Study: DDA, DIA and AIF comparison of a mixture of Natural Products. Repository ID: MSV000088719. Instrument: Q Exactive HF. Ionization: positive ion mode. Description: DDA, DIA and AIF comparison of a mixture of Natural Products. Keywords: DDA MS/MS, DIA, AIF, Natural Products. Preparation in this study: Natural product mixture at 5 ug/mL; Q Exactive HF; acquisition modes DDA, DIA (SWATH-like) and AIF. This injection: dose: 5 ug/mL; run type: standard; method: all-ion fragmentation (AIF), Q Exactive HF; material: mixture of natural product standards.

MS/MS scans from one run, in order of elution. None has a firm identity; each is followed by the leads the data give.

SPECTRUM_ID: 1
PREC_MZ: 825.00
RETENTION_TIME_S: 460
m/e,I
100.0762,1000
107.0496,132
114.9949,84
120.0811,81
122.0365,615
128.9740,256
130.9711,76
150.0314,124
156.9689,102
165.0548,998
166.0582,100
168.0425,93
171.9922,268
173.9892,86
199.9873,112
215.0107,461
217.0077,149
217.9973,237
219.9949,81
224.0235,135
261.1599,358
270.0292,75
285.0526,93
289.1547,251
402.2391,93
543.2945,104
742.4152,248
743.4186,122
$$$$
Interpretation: By mass alone: 120.0811 C8H10N+, 107.0496 C7H7O+, 100.0762 C5H10NO+. No formula scored well. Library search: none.

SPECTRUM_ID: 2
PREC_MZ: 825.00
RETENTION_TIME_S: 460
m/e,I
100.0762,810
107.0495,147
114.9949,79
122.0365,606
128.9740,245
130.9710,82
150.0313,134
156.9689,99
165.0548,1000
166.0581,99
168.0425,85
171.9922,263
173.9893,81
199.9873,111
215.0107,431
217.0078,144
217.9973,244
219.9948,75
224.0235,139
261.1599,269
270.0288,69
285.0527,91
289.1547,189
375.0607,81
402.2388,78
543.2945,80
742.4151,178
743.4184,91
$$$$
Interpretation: By mass alone: 107.0495 C7H7O+, 100.0762 C5H10NO+. No formula scored well. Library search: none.

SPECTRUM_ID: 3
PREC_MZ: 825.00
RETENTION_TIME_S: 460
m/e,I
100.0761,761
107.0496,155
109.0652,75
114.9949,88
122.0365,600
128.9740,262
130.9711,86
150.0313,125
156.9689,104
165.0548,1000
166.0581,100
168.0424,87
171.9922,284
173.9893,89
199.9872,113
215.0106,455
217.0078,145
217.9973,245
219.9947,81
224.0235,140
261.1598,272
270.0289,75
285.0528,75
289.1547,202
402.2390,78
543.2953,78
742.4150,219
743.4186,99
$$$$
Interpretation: By mass alone: 109.0652 C7H9O+, 107.0496 C7H7O+, 100.0761 C5H10NO+. No formula scored well. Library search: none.

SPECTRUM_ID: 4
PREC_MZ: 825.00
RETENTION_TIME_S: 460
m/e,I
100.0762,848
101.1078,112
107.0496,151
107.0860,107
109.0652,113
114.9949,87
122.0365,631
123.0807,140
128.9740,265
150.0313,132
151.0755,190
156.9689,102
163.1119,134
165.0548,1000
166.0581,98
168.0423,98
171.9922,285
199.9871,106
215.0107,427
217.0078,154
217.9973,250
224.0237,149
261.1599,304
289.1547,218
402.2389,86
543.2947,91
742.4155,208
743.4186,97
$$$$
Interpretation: By mass alone: 163.1119 C11H15O+, 123.0807 C8H11O+, 109.0652 C7H9O+, 107.0860 C8H11+, 107.0496 C7H7O+, 101.1078 C5H13N2+, 100.0762 C5H10NO+. No formula scored well. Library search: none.

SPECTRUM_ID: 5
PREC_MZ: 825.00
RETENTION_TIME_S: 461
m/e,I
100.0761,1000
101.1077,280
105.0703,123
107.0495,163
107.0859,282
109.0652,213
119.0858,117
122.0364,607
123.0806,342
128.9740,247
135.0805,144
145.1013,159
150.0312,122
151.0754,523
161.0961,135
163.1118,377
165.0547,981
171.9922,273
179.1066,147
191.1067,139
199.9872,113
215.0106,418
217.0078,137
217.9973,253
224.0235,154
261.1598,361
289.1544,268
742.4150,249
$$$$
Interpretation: By mass alone: 163.1118 C11H15O+, 145.1013 C11H13+, 135.0805 C9H11O+, 123.0806 C8H11O+, 119.0858 C9H11+, 109.0652 C7H9O+, 107.0859 C8H11+, 107.0495 C7H7O+, 105.0703 C8H9+, 101.1077 C5H13N2+, 100.0761 C5H10NO+. No formula scored well. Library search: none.

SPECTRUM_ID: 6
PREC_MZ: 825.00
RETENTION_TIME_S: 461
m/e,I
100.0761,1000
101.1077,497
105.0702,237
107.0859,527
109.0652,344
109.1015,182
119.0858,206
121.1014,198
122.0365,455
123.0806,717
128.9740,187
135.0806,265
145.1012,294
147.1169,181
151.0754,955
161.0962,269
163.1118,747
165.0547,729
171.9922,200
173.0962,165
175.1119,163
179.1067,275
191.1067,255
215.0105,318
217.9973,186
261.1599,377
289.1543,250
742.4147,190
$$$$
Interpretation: By mass alone: 163.1118 C11H15O+, 147.1169 C11H15+, 145.1012 C11H13+, 135.0806 C9H11O+, 123.0806 C8H11O+, 121.1014 C9H13+, 119.0858 C9H11+, 109.1015 C8H13+, 109.0652 C7H9O+, 107.0859 C8H11+, 105.0702 C8H9+, 101.1077 C5H13N2+, 100.0761 C5H10NO+. No formula scored well. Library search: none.

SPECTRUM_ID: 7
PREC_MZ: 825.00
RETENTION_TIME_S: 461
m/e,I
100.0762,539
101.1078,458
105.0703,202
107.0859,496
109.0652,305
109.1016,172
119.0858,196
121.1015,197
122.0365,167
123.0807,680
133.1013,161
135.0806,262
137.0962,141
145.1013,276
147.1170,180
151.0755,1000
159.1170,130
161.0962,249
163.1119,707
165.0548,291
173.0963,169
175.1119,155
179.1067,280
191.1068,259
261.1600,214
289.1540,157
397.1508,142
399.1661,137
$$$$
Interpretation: By mass alone: 163.1119 C11H15O+, 159.1170 C12H15+, 147.1170 C11H15+, 145.1013 C11H13+, 137.0962 C9H13O+, 135.0806 C9H11O+, 133.1013 C10H13+, 123.0807 C8H11O+, 121.1015 C9H13+, 119.0858 C9H11+, 109.1016 C8H13+, 109.0652 C7H9O+, 107.0859 C8H11+, 105.0703 C8H9+, 101.1078 C5H13N2+, 100.0762 C5H10NO+. No formula scored well. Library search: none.

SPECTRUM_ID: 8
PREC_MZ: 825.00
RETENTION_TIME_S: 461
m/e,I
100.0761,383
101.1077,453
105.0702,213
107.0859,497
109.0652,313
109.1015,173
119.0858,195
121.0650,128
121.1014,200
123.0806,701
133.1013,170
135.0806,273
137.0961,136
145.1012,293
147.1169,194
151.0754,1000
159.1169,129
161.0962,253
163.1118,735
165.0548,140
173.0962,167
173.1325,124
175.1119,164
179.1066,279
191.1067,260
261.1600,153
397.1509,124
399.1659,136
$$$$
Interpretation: By mass alone: 173.1325 C13H17+, 163.1118 C11H15O+, 159.1169 C12H15+, 147.1169 C11H15+, 145.1012 C11H13+, 137.0961 C9H13O+, 135.0806 C9H11O+, 133.1013 C10H13+, 123.0806 C8H11O+, 121.1014 C9H13+, 121.0650 C8H9O+, 119.0858 C9H11+, 109.1015 C8H13+, 109.0652 C7H9O+, 107.0859 C8H11+, 105.0702 C8H9+, 101.1077 C5H13N2+, 100.0761 C5H10NO+. No formula scored well. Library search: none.

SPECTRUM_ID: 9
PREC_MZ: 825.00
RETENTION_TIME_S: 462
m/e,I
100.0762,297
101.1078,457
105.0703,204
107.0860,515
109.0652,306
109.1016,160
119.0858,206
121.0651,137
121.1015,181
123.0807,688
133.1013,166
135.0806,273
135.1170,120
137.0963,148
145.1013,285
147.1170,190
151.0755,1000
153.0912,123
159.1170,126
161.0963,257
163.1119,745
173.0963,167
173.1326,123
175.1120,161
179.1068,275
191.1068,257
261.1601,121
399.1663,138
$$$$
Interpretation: By mass alone: 173.1326 C13H17+, 163.1119 C11H15O+, 159.1170 C12H15+, 147.1170 C11H15+, 145.1013 C11H13+, 137.0963 C9H13O+, 135.1170 C10H15+, 135.0806 C9H11O+, 133.1013 C10H13+, 123.0807 C8H11O+, 121.1015 C9H13+, 121.0651 C8H9O+, 119.0858 C9H11+, 109.1016 C8H13+, 109.0652 C7H9O+, 107.0860 C8H11+, 105.0703 C8H9+, 101.1078 C5H13N2+, 100.0762 C5H10NO+. No formula scored well. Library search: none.

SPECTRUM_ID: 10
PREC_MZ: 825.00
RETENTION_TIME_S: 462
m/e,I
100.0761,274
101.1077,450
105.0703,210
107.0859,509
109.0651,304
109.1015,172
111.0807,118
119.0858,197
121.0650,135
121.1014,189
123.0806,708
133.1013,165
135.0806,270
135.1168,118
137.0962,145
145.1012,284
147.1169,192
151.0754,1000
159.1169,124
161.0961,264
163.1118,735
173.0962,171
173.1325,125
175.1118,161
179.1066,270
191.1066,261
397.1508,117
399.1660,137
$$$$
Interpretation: By mass alone: 173.1325 C13H17+, 163.1118 C11H15O+, 159.1169 C12H15+, 147.1169 C11H15+, 145.1012 C11H13+, 137.0962 C9H13O+, 135.1168 C10H15+, 135.0806 C9H11O+, 133.1013 C10H13+, 123.0806 C8H11O+, 121.1014 C9H13+, 121.0650 C8H9O+, 119.0858 C9H11+, 111.0807 C7H11O+, 109.1015 C8H13+, 109.0651 C7H9O+, 107.0859 C8H11+, 105.0703 C8H9+, 101.1077 C5H13N2+, 100.0761 C5H10NO+. No formula scored well. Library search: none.

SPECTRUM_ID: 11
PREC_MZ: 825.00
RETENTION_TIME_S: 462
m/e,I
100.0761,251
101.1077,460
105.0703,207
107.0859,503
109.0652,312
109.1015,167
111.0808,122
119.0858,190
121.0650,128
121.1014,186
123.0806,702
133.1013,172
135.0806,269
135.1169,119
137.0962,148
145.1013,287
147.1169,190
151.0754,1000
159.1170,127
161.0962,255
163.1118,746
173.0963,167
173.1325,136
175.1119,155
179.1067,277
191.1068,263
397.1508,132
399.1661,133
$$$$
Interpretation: By mass alone: 173.1325 C13H17+, 163.1118 C11H15O+, 159.1170 C12H15+, 147.1169 C11H15+, 145.1013 C11H13+, 137.0962 C9H13O+, 135.1169 C10H15+, 135.0806 C9H11O+, 133.1013 C10H13+, 123.0806 C8H11O+, 121.1014 C9H13+, 121.0650 C8H9O+, 119.0858 C9H11+, 111.0808 C7H11O+, 109.1015 C8H13+, 109.0652 C7H9O+, 107.0859 C8H11+, 105.0703 C8H9+, 101.1077 C5H13N2+, 100.0761 C5H10NO+. No formula scored well. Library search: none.

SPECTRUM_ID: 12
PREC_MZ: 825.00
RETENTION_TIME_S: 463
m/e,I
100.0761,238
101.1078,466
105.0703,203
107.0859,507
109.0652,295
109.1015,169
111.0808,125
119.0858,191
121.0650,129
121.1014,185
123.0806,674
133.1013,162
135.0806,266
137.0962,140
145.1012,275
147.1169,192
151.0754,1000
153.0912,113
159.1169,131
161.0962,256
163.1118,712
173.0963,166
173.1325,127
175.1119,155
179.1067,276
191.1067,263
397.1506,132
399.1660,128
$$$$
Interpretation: By mass alone: 173.1325 C13H17+, 163.1118 C11H15O+, 159.1169 C12H15+, 147.1169 C11H15+, 145.1012 C11H13+, 137.0962 C9H13O+, 135.0806 C9H11O+, 133.1013 C10H13+, 123.0806 C8H11O+, 121.1014 C9H13+, 121.0650 C8H9O+, 119.0858 C9H11+, 111.0808 C7H11O+, 109.1015 C8H13+, 109.0652 C7H9O+, 107.0859 C8H11+, 105.0703 C8H9+, 101.1078 C5H13N2+, 100.0761 C5H10NO+. No formula scored well. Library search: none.

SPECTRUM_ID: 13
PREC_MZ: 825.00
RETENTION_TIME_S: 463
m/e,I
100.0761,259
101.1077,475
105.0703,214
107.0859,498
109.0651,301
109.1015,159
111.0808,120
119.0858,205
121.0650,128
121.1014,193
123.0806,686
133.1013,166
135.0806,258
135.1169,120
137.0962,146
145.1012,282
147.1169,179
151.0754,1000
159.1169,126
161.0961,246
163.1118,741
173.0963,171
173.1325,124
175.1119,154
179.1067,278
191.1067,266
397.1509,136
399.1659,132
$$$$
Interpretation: By mass alone: 173.1325 C13H17+, 163.1118 C11H15O+, 159.1169 C12H15+, 147.1169 C11H15+, 145.1012 C11H13+, 137.0962 C9H13O+, 135.1169 C10H15+, 135.0806 C9H11O+, 133.1013 C10H13+, 123.0806 C8H11O+, 121.1014 C9H13+, 121.0650 C8H9O+, 119.0858 C9H11+, 111.0808 C7H11O+, 109.1015 C8H13+, 109.0651 C7H9O+, 107.0859 C8H11+, 105.0703 C8H9+, 101.1077 C5H13N2+, 100.0761 C5H10NO+. No formula scored well. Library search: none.

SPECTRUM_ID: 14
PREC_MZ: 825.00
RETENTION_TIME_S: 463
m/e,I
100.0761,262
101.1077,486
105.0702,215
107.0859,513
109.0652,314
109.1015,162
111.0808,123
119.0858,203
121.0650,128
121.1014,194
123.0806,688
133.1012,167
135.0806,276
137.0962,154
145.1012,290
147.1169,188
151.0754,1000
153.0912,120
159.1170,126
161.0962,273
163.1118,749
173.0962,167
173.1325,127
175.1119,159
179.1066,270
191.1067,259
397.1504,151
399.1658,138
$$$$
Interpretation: By mass alone: 173.1325 C13H17+, 163.1118 C11H15O+, 159.1170 C12H15+, 147.1169 C11H15+, 145.1012 C11H13+, 137.0962 C9H13O+, 135.0806 C9H11O+, 133.1012 C10H13+, 123.0806 C8H11O+, 121.1014 C9H13+, 121.0650 C8H9O+, 119.0858 C9H11+, 111.0808 C7H11O+, 109.1015 C8H13+, 109.0652 C7H9O+, 107.0859 C8H11+, 105.0702 C8H9+, 101.1077 C5H13N2+, 100.0761 C5H10NO+. No formula scored well. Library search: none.

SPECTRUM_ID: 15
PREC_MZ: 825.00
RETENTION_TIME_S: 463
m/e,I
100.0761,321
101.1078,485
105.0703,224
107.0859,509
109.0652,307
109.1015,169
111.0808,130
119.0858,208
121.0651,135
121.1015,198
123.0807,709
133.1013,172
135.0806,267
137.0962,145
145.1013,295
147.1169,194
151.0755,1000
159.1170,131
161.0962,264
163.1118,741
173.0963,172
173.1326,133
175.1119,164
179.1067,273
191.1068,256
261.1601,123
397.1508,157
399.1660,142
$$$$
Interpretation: By mass alone: 173.1326 C13H17+, 163.1118 C11H15O+, 159.1170 C12H15+, 147.1169 C11H15+, 145.1013 C11H13+, 137.0962 C9H13O+, 135.0806 C9H11O+, 133.1013 C10H13+, 123.0807 C8H11O+, 121.1015 C9H13+, 121.0651 C8H9O+, 119.0858 C9H11+, 111.0808 C7H11O+, 109.1015 C8H13+, 109.0652 C7H9O+, 107.0859 C8H11+, 105.0703 C8H9+, 101.1078 C5H13N2+, 100.0761 C5H10NO+. No formula scored well. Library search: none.

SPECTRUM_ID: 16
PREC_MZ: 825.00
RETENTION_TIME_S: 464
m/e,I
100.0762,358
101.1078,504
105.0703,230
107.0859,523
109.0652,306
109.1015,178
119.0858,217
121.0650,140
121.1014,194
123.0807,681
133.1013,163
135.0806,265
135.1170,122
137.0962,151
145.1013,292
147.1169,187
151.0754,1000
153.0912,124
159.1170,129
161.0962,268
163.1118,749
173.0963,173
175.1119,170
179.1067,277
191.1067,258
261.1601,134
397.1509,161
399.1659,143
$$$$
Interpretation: By mass alone: 163.1118 C11H15O+, 159.1170 C12H15+, 147.1169 C11H15+, 145.1013 C11H13+, 137.0962 C9H13O+, 135.1170 C10H15+, 135.0806 C9H11O+, 133.1013 C10H13+, 123.0807 C8H11O+, 121.1014 C9H13+, 121.0650 C8H9O+, 119.0858 C9H11+, 109.1015 C8H13+, 109.0652 C7H9O+, 107.0859 C8H11+, 105.0703 C8H9+, 101.1078 C5H13N2+, 100.0762 C5H10NO+. No formula scored well. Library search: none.

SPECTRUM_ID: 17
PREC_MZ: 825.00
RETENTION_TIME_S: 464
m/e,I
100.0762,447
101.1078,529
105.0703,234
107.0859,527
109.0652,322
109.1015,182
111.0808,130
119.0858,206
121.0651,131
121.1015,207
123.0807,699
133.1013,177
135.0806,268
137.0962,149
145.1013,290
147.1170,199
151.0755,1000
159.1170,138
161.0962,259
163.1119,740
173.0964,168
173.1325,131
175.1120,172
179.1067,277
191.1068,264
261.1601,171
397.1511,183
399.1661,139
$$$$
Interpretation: By mass alone: 173.1325 C13H17+, 163.1119 C11H15O+, 159.1170 C12H15+, 147.1170 C11H15+, 145.1013 C11H13+, 137.0962 C9H13O+, 135.0806 C9H11O+, 133.1013 C10H13+, 123.0807 C8H11O+, 121.1015 C9H13+, 121.0651 C8H9O+, 119.0858 C9H11+, 111.0808 C7H11O+, 109.1015 C8H13+, 109.0652 C7H9O+, 107.0859 C8H11+, 105.0703 C8H9+, 101.1078 C5H13N2+, 100.0762 C5H10NO+. No formula scored well. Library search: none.

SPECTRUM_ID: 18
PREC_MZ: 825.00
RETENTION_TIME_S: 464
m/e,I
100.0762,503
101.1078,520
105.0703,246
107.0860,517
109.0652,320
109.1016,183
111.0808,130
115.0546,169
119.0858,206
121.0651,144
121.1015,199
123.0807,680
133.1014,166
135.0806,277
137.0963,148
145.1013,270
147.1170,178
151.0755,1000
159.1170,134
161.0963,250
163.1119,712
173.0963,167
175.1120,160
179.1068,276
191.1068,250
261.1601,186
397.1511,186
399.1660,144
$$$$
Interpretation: By mass alone: 163.1119 C11H15O+, 159.1170 C12H15+, 147.1170 C11H15+, 145.1013 C11H13+, 137.0963 C9H13O+, 135.0806 C9H11O+, 133.1014 C10H13+, 123.0807 C8H11O+, 121.1015 C9H13+, 121.0651 C8H9O+, 119.0858 C9H11+, 115.0546 C9H7+, 111.0808 C7H11O+, 109.1016 C8H13+, 109.0652 C7H9O+, 107.0860 C8H11+, 105.0703 C8H9+, 101.1078 C5H13N2+, 100.0762 C5H10NO+. No formula scored well. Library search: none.

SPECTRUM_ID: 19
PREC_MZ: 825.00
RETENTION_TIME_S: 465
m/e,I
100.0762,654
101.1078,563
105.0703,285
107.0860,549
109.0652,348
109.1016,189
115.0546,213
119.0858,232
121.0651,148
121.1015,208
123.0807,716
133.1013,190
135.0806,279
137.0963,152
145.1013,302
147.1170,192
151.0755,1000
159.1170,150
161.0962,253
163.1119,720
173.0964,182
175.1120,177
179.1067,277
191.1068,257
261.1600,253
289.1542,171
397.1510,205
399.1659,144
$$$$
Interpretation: By mass alone: 163.1119 C11H15O+, 159.1170 C12H15+, 147.1170 C11H15+, 145.1013 C11H13+, 137.0963 C9H13O+, 135.0806 C9H11O+, 133.1013 C10H13+, 123.0807 C8H11O+, 121.1015 C9H13+, 121.0651 C8H9O+, 119.0858 C9H11+, 115.0546 C9H7+, 109.1016 C8H13+, 109.0652 C7H9O+, 107.0860 C8H11+, 105.0703 C8H9+, 101.1078 C5H13N2+, 100.0762 C5H10NO+. No formula scored well. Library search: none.
